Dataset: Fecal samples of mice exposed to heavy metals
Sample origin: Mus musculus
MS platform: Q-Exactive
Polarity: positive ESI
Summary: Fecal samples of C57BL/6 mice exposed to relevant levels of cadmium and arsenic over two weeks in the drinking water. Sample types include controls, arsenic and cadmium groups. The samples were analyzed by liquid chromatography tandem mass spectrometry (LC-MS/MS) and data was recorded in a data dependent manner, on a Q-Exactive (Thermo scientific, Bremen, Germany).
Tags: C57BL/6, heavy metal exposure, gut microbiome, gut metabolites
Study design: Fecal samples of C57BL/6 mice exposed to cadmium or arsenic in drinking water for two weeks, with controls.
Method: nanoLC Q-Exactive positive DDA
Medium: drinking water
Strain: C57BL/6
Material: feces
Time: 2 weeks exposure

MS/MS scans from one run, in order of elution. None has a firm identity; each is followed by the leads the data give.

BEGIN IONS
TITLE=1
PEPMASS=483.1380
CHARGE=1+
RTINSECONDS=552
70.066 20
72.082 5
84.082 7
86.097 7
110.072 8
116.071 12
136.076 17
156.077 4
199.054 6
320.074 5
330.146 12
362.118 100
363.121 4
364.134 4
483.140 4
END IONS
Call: Likely formula C20H26N4O6S2 ([M+H]+, ion C20H27N4O6S2+).

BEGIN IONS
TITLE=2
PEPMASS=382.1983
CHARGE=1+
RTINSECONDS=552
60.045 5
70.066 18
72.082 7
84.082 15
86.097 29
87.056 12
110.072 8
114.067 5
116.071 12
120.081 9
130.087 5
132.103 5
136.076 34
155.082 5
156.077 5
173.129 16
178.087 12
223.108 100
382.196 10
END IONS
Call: [M+H]+ of C18H27N3O6; a weak lead is Ser-Tyr-Ile, CCC(C)C(NC(=O)C(Cc1ccc(O)cc1)NC(=O)C(N)CO)C(=O)O or something close to it.
Chance of each structure for C18H27N3O6 [M+H]+: Ser-Tyr-Ile, CCC(C)C(NC(=O)C(Cc1ccc(O)cc1)NC(=O)C(N)CO)C(=O)O 0.17; Ser-Tyr-Leu, CC(C)CC(NC(=O)C(Cc1ccc(O)cc1)NC(=O)C(N)CO)C(=O)O 0.13; none of these 0.70

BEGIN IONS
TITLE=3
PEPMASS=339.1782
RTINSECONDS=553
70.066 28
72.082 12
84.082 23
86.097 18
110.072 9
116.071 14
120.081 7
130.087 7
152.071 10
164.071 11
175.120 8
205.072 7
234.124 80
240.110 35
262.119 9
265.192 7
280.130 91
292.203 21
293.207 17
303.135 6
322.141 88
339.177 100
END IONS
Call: Small ions: 116.071 C5H10NO2+, 86.097 C5H12N+, 84.082 C5H10N+, 72.082 C4H10N+, 70.066 C4H8N+. Often a marker: 86.097 (leucine or isoleucine immonium), 84.082 (lysine or pipecolate immonium), 70.066 (proline immonium); isomers are possible.

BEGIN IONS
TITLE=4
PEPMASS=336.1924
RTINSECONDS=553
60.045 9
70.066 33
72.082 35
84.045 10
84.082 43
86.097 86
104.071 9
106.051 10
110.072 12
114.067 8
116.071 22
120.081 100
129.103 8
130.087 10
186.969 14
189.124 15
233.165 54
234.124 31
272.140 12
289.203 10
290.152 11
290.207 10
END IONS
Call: [M+H]+ of C17H25N3O4; a weak lead is Phe-Leu-Gly, CC(C)CC(NC(=O)C(N)Cc1ccccc1)C(=O)NCC(=O)O or something close to it.

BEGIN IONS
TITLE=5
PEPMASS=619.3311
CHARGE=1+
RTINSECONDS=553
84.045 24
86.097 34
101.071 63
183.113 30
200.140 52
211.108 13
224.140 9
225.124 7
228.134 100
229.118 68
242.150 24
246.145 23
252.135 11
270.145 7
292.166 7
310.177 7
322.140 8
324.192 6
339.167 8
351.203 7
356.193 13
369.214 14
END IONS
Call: Best ion formula, uncertain: C26H47N6O11+. This ion alone may not settle the call.

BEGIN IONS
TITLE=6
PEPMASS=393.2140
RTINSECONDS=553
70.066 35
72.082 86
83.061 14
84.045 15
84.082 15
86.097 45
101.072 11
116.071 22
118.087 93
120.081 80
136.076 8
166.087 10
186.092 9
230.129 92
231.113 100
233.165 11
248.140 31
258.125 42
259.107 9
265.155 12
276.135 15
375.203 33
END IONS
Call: Likely Gln-Phe-Val, CC(C)C(NC(=O)C(Cc1ccccc1)NC(=O)C(N)CCC(N)=O)C(=O)O or a close isomer (C19H28N4O5, [M+H]+).
Chance of each structure for C19H28N4O5 [M+H]+: Gln-Phe-Val, CC(C)C(NC(=O)C(Cc1ccccc1)NC(=O)C(N)CCC(N)=O)C(=O)O 0.72; none of these 0.28

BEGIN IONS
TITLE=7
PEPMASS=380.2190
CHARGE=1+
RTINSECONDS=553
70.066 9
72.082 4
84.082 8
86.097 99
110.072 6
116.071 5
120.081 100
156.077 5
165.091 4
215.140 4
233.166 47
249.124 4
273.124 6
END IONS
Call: [M+H]+ of C19H29N3O5; a weak lead is Leu-Phe-Thr, CC(C)CC(N)C(=O)NC(Cc1ccccc1)C(=O)NC(C(=O)O)C(C)O or something close to it.
Chance of each structure for C19H29N3O5 [M+H]+: Ile-Phe-Thr, CCC(C)C(N)C(=O)NC(Cc1ccccc1)C(=O)NC(C(=O)O)C(C)O 0.22; Leu-Phe-Thr, CC(C)CC(N)C(=O)NC(Cc1ccccc1)C(=O)NC(C(=O)O)C(C)O 0.19; none of these 0.59

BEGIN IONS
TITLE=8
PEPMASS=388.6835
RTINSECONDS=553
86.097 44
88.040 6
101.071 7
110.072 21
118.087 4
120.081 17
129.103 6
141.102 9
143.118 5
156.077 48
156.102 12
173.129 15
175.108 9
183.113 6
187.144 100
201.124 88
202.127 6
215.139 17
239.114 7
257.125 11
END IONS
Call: Small ions: 156.077 C6H10N3O2+, 120.081 C8H10N+, 110.072 C5H8N3+, 101.071 C4H9N2O+, 86.097 C5H12N+. Often a marker: 120.081 (phenylalanine immonium), 110.072 (histidine immonium), 86.097 (leucine or isoleucine immonium); isomers are possible.

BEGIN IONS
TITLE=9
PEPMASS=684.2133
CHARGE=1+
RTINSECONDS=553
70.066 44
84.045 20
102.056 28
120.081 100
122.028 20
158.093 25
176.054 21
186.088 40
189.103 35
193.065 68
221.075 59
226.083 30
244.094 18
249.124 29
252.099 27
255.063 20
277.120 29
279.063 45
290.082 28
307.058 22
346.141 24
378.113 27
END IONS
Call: Likely formula C27H37N7O10S2 ([M+H]+, ion C27H38N7O10S2+).
Chance of each structure for C27H37N7O10S2 [M+H]+: CC1NC(=O)C(CC(N)=O)NC(=O)C(CCC(=O)O)NC(=O)C(Cc2ccccc2)NC(=O)C(N)CSSCC(C(=O)O)NC1=O (in silico) 0.13; none of these 0.87

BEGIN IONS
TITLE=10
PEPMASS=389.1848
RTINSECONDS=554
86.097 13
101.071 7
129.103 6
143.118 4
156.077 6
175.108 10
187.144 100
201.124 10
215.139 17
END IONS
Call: [M+H]+ of C19H24N4O5; a weak lead is NC(CO)C(=O)NC(Cc1c[nH]c2ccccc12)C(=O)N1CCCC1C(=O)O or something close to it. A better scan would help confirm this.
Chance of each structure for C19H24N4O5 [M+H]+: NC(CO)C(=O)NC(Cc1c[nH]c2ccccc12)C(=O)N1CCCC1C(=O)O 0.51; none of these 0.49

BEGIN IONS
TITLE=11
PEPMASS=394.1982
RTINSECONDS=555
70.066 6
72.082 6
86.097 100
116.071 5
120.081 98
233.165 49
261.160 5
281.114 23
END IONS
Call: [M+H]+ of C19H27N3O6; a weak lead is Ile-Phe-Asp, CCC(C)C(N)C(=O)NC(Cc1ccccc1)C(=O)NC(CC(=O)O)C(=O)O or something close to it. Likely class: Carboxylic acids and derivatives.
Chance of each structure for C19H27N3O6 [M+H]+: Ile-Phe-Asp, CCC(C)C(N)C(=O)NC(Cc1ccccc1)C(=O)NC(CC(=O)O)C(=O)O 0.51; Leu-Phe-Asp, CC(C)CC(N)C(=O)NC(Cc1ccccc1)C(=O)NC(CC(=O)O)C(=O)O 0.09; none of these 0.40

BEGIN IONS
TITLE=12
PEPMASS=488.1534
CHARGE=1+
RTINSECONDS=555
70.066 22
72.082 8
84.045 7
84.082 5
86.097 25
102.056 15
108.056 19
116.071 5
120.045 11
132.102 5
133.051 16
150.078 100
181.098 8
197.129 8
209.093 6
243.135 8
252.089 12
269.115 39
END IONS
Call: Small ions: 108.056 C5H6N3+, 102.056 C4H8NO2+, 86.097 C5H12N+, 72.082 C4H10N+, 70.066 C4H8N+. Often a marker: 86.097 (leucine or isoleucine immonium), 70.066 (proline immonium); isomers are possible.

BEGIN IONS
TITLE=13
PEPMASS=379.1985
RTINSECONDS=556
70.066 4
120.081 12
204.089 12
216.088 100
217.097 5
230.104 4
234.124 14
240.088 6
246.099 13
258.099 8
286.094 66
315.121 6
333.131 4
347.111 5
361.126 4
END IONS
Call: [M+H]+ of C18H26N4O5; a weak lead is Asn-Val-Phe, CC(C)C(NC(=O)C(N)CC(N)=O)C(=O)NC(Cc1ccccc1)C(=O)O or something close to it. Likely class: Polypeptides. A better scan would help confirm this.
Chance of each structure for C18H26N4O5 [M+H]+: Asn-Val-Phe, CC(C)C(NC(=O)C(N)CC(N)=O)C(=O)NC(Cc1ccccc1)C(=O)O 0.58; none of these 0.42

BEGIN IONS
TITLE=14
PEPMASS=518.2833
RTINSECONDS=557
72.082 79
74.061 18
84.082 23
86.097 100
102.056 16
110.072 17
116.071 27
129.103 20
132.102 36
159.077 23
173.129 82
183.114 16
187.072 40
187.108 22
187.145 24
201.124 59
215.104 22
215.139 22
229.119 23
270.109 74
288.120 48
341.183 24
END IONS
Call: Likely formula C22H39N5O9 ([M+H]+, ion C22H40N5O9+).

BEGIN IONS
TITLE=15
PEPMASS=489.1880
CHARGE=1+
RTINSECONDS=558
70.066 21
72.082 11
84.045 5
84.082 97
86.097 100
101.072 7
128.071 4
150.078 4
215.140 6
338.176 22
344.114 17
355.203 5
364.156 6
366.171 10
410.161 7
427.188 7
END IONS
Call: Candidate ion formulas, none certain: C24H29N2O9+ (score 0.39, explains 97%). Small ions: 101.072 C4H9N2O+, 86.097 C5H12N+, 84.082 C5H10N+, 72.082 C4H10N+, 70.066 C4H8N+. Often a marker: 86.097 (leucine or isoleucine immonium), 84.082 (lysine or pipecolate immonium), 70.066 (proline immonium); isomers are possible.

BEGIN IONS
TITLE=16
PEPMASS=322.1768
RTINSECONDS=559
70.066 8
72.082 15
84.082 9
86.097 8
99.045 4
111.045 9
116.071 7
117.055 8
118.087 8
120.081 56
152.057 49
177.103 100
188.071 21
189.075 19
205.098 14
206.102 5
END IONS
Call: [M+H]+ of C16H23N3O4; a weak lead is Gly-Phe-Val, CC(C)C(NC(=O)C(Cc1ccccc1)NC(=O)CN)C(=O)O or something close to it.
Chance of each structure for C16H23N3O4 [M+H]+: Gly-Phe-Val, CC(C)C(NC(=O)C(Cc1ccccc1)NC(=O)CN)C(=O)O 0.41; none of these 0.59

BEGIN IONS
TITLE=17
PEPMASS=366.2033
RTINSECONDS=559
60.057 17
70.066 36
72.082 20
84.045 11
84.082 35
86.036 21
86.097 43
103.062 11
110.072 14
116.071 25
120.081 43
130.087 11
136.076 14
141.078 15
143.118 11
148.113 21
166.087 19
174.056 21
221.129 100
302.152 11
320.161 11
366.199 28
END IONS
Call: [M+H]+ of C18H27N3O5; a weak lead is Thr-Phe-Val, CC(C)C(NC(=O)C(Cc1ccccc1)NC(=O)C(N)C(C)O)C(=O)O or something close to it.

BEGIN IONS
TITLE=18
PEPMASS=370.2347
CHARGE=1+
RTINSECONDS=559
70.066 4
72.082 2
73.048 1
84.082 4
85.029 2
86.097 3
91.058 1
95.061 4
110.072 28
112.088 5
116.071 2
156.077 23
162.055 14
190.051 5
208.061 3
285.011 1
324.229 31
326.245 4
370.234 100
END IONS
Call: Best ion formula, uncertain: C18H32N3O5+. A better scan would help confirm this.

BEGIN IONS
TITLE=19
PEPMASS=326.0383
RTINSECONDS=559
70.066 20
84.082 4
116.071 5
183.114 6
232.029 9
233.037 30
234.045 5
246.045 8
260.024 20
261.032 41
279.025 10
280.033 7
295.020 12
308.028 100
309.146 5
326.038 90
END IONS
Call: [M+H]+ of C11H11N5O3S2, probably Urothion, CSc1c(C(O)CO)sc2nc3nc(N)[nH]c(=O)c3nc12. Likely class: Pteridines and derivatives.
Chance of each structure for C11H11N5O3S2 [M+H]+: Urothion, CSc1c(C(O)CO)sc2nc3nc(N)[nH]c(=O)c3nc12 0.76; none of these 0.24

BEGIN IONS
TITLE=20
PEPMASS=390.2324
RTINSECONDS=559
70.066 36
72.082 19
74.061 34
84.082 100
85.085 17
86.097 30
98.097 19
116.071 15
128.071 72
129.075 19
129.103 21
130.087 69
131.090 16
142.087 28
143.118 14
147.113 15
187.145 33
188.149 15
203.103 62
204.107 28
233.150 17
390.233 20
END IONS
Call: Likely formula C18H32N2O7 ([M+H]+, ion C18H33N2O7+). The selected precursor is its M+1 isotope peak.

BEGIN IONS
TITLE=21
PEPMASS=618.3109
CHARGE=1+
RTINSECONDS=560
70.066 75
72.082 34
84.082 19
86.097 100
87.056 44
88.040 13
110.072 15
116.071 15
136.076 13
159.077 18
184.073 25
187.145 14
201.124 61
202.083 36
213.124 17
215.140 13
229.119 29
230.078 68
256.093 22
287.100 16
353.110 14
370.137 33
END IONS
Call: Best ion formula, uncertain: C25H44N7O11+. This spectrum alone may not be enough to confirm it.

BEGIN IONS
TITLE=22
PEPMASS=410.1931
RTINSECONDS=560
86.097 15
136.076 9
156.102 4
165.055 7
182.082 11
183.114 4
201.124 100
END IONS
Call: [M+H]+ of C19H27N3O7; a weak lead is Asp-Ile-Tyr, CCC(C)C(NC(=O)C(N)CC(=O)O)C(=O)NC(Cc1ccc(O)cc1)C(=O)O or something close to it. Likely class: Polypeptides.
Chance of each structure for C19H27N3O7 [M+H]+: Asp-Ile-Tyr, CCC(C)C(NC(=O)C(N)CC(=O)O)C(=O)NC(Cc1ccc(O)cc1)C(=O)O 0.32; Asp-Leu-Tyr, CC(C)CC(NC(=O)C(N)CC(=O)O)C(=O)NC(Cc1ccc(O)cc1)C(=O)O 0.08; none of these 0.60
